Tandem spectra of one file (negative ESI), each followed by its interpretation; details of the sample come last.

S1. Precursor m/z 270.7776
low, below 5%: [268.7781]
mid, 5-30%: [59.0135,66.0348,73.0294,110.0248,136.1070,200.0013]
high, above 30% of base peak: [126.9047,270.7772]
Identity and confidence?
Reads as inorganic or metal-containing ion. This scan alone may not settle the call. (p = 0.78). tR 260 s. CE 40.

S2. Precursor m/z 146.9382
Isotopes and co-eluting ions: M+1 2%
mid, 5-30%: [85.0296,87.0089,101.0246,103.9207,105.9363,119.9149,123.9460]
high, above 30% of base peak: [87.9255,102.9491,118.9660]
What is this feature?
Reads as inorganic or metal-containing ion. (p = 0.80). tR 254 s. CE 40.

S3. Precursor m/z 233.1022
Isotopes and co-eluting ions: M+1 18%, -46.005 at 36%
mid, 5-30%: [59.0135 [C2H3O2-],73.0293 [C3H5O2-],80.9651,87.0089 [C3H3O3-],101.0611 [C5H9O2-],116.0798,121.0881,143.0710 [C7H11O3-],167.0322]
high, above 30% of base peak: [115.0764 [C6H11O2-]]
Identity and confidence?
Ion formula probably C10H17O6-. (p = 0.90). tR 272 s. CE 40.

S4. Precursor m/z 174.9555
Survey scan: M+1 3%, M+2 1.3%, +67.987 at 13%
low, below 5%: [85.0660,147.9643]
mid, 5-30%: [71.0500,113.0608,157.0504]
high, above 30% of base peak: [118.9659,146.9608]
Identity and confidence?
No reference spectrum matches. No formula scored well. Neutral losses: CO to 146.9608. tR 261 s. CE 40.

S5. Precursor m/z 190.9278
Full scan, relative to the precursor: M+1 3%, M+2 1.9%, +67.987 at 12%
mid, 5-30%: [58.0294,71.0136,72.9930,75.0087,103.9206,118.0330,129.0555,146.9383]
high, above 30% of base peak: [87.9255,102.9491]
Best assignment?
Reads as inorganic or metal-containing ion. (p = 0.80). tR 265 s. CE 40.

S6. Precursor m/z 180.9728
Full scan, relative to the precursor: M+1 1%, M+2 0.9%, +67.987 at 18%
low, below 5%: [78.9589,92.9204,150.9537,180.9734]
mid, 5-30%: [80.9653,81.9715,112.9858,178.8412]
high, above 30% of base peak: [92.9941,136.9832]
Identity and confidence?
Reads as inorganic or metal-containing ion. (p = 0.80). tR 266 s. CE 40.

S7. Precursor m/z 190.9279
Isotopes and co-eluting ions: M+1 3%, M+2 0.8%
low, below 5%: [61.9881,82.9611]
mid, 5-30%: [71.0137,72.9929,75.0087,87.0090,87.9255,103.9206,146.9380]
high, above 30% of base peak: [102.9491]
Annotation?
Reads as inorganic or metal-containing ion. (p = 0.80). tR 254 s. CE 40.

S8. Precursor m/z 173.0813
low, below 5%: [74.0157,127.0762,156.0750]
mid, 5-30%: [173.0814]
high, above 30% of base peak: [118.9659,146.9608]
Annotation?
The ion is C8H13O4-. This scan alone may not settle the call. Much of the strong signal is not assigned to this ion. The spectrum may be mixed. tR 255 s. CE 40.

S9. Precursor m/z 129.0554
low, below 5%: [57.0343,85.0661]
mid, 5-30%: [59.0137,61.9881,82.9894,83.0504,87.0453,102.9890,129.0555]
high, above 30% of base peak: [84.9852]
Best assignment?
The ion is C6H9O3-. Much of the strong signal is not assigned to this ion. The spectrum may be mixed. tR 262 s. CE 40.

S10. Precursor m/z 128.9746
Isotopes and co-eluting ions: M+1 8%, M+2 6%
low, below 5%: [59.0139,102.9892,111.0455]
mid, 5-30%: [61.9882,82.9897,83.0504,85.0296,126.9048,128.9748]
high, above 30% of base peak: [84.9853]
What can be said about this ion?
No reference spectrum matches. No formula scored well. Neutral losses: CO2 to 84.9853. tR 252 s. CE 40.

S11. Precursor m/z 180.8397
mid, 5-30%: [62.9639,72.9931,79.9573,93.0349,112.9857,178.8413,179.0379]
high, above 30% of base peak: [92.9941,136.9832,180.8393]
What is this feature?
Reads as inorganic or metal-containing ion. (p = 0.80) The spectrum may be mixed. tR 260 s. CE 40.

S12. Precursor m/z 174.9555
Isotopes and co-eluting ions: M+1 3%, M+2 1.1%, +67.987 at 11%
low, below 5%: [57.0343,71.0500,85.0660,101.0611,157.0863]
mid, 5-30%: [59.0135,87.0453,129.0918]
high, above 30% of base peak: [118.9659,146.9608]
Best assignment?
Reads as inorganic or metal-containing ion. (p = 0.80). tR 271 s. CE 40.

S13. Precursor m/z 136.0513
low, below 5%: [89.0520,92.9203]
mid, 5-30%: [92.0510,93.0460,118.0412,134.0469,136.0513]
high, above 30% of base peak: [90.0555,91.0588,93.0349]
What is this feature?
Ion formula probably C6H6N3O-. Much of the strong signal is not assigned to this ion. tR 255 s. CE 40.

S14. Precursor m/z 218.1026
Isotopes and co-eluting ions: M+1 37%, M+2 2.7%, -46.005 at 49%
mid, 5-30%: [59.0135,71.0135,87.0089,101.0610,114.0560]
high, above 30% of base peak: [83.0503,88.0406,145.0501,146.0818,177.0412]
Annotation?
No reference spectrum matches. No formula scored well. tR 263 s. CE 40.

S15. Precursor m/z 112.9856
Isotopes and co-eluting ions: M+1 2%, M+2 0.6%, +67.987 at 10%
mid, 5-30%: [112.9856 [C2F3O2- precursor]]
high, above 30% of base peak: [68.9955 [CF3-]]
Identity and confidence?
Tentatively Trifluoroacetic acid, O=C(O)C(F)(F)F or a related isomer (C2HF3O2, [M-H]-). Likely class: Carboxylic acids and derivatives. (p = 0.52). tR 259 s. CE 40.
Structure candidates for C2HF3O2 [M-H]-, most likely first: Trifluoroacetic acid, O=C(O)C(F)(F)F, p=0.48 | other, p=0.52

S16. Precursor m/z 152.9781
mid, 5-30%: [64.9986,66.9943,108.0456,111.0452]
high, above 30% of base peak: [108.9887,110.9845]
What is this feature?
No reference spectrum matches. No formula scored well. Neutral losses: CO2 to 108.9887. tR 272 s. CE 40.

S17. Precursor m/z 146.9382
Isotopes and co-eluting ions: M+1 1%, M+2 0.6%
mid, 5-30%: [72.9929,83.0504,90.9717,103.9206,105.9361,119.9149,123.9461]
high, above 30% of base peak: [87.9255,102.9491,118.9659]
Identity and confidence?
Reads as inorganic or metal-containing ion. (p = 0.80). tR 265 s. CE 40.

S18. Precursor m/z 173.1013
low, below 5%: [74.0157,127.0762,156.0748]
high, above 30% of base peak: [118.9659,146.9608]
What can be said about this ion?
Reads as inorganic or metal-containing ion. (p = 0.80) The spectrum may be mixed. tR 255 s. CE 40.

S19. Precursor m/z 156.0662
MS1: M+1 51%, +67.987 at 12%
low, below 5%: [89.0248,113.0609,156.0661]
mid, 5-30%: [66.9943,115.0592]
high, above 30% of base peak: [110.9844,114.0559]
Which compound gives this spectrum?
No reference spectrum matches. No formula scored well. Neutral losses: C2H2O to 114.0559. tR 252 s. CE 40.

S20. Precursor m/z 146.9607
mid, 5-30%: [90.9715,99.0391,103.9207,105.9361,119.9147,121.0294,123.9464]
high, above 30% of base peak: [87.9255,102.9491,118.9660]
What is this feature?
Reads as inorganic or metal-containing ion. (p = 0.80) The spectrum may be mixed. tR 261 s. CE 40.

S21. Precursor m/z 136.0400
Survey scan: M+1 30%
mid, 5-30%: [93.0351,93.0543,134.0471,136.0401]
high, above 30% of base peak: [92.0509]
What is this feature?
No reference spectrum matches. No formula scored well. Neutral losses: HNCO to 93.0351, CO2 to 92.0509. tR 278 s. CE 40.

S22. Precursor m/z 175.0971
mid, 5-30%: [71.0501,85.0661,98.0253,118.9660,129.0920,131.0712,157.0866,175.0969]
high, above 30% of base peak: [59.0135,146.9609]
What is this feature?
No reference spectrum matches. No formula scored well. The spectrum may be mixed. tR 278 s. CE 40.

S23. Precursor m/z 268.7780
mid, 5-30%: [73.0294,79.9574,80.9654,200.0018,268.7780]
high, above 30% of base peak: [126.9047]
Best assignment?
Reads as inorganic or metal-containing ion. (p = 0.80). tR 260 s. CE 40.

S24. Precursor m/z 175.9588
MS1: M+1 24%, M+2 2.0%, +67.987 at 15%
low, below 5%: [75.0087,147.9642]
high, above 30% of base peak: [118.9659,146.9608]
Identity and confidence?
Reads as inorganic or metal-containing ion. (p = 0.80). tR 251 s. CE 40.

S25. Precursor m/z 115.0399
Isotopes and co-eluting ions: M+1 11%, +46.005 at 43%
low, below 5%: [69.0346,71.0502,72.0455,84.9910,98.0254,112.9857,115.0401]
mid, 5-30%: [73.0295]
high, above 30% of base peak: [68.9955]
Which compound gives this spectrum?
Likely formula C5H8O3 ([M-H]-, ion C5H7O3-). Much of the strong signal is not assigned to this ion. tR 252 s. CE 40.

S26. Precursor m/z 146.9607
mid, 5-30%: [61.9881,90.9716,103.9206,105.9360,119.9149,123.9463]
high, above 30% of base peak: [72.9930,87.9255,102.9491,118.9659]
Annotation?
Reads as inorganic or metal-containing ion. (p = 0.80) The spectrum may be mixed. tR 249 s. CE 40.

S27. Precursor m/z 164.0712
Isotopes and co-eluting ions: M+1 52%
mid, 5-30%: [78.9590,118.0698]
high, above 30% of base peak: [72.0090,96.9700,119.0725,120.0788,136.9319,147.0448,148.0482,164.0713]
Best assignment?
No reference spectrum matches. No formula scored well. Neutral losses: NH3 to 147.0448. tR 255 s. CE 40.

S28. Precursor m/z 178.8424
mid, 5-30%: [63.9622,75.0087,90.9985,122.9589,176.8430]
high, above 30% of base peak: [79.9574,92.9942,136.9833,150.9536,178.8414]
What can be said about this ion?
Reads as inorganic or metal-containing ion. (p = 0.80) The spectrum may be mixed. tR 251 s. CE 40.

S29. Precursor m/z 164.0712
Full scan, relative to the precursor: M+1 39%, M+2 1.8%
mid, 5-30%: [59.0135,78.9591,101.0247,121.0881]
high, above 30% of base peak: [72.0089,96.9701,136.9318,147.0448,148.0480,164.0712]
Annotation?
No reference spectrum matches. No formula scored well. Neutral losses: NH3 to 147.0448. tR 266 s. CE 40.

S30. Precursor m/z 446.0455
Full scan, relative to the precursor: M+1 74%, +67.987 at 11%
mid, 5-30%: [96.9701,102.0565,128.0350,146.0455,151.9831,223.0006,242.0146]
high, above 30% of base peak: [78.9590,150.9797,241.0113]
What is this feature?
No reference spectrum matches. No formula scored well. tR 261 s. CE 40.

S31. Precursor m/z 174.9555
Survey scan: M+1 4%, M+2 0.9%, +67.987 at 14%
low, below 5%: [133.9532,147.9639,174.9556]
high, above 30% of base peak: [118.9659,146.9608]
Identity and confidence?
Probably not a sample metabolite as such: calcium adduct ion, CaC3H3O6-. (p = 0.89). tR 250 s. CE 40.

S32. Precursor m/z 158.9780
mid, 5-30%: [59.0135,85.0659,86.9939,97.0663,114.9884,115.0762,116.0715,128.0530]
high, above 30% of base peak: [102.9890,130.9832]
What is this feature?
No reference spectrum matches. No formula scored well. Neutral losses: CO to 130.9832. The spectrum may be mixed. tR 262 s. CE 40.

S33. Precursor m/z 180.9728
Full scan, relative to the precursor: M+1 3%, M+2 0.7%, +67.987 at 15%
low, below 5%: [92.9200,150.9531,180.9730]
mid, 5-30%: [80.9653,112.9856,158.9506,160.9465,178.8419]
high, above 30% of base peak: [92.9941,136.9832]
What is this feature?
Reads as inorganic or metal-containing ion. (p = 0.80). tR 255 s. CE 40.

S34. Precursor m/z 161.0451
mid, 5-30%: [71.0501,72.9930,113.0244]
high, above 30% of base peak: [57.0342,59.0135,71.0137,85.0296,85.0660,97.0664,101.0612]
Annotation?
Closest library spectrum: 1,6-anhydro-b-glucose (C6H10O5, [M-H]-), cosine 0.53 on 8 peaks; too weak to name it. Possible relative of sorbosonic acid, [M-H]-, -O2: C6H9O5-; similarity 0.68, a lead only. No formula scored well. The spectrum may be mixed. tR 279 s. CE 40.

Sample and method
Species: Caenorhabditis elegans
Preparation in this study: Pooled samples resuspended in 120 uL water; HSS T3 UPLC, water/acetonitrile with 0.1% formic acid gradient; Q Exactive Orbitrap, positive and negative, 70-1000 m/z, data-dependent MS/MS.
Fraction: 4.5-5 min
Treatment: heat shock
Method: negative mode
This injection: fractionation: fraction 4.5-5 min
Study: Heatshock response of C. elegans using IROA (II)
